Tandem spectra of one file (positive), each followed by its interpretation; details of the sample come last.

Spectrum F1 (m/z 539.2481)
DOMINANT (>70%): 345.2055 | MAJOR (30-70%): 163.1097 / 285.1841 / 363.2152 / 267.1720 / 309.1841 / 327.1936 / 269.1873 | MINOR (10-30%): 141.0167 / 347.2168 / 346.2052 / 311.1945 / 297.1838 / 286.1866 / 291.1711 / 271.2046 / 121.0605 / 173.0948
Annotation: C27H39O11+; most likely C27H38O11 as [M+H]+. No structure assigned. (p = 0.85). Retention 215 s.
Candidates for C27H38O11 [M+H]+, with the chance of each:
  cortisol 21-glucuronide, CC12CCC(=O)C=C1CCC1C2C(O)CC2(C)C1CCC2(O)C(=O)COC1OC(C(=O)O)C(O)C(O)C1O: 0.26
  CC12CCC(=O)C=C1CCC1C2C(O)CC2(C)C1CCC2(O)C(=O)COC(=O)C1OC(O)C(O)C(O)C1O: 0.04
  something else: 0.70
Annotated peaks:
  363.2152 C21H31O5+
  345.2055 C21H29O4+
  327.1936 C21H27O3+
  309.1841 C21H25O2+
  297.1838 C20H25O2+
  291.1711 C21H23O+
  285.1841 C19H25O2+
  271.2046 C19H27O+
  269.1873 C19H25O+
  267.1720 C19H23O+
  173.0948 C12H13O+
  163.1097 C11H15O+
  141.0167 C6H5O4+

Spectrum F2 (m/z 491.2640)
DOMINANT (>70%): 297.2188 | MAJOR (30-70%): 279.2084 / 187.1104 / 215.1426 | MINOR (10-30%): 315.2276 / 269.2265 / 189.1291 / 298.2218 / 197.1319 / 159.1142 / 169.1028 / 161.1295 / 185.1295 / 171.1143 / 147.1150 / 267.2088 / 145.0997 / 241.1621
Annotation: Best ion formula, uncertain: C27H39O8+. (p = 0.87). Retention 218 s.
Annotated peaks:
  297.2188 C21H29O+
  279.2084 C21H27+
  267.2088 C20H27+
  215.1426 C15H19O+
  197.1319 C15H17+
  187.1104 C13H15O+
  147.1150 C11H15+
  145.0997 C11H13+

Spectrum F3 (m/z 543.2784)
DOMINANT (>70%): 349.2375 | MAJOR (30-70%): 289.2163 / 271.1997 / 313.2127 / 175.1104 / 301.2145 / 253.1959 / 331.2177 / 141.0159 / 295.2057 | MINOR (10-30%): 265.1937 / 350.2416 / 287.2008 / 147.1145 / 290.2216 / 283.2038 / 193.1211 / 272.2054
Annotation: Unknown. Retention 212 s.

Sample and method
Source given for the study: animalia
Mass spectrometer: maXis
Preparation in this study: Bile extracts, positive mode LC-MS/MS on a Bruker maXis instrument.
Method: positive mode LC-MS/MS, maXis
Material: bile
Dataset: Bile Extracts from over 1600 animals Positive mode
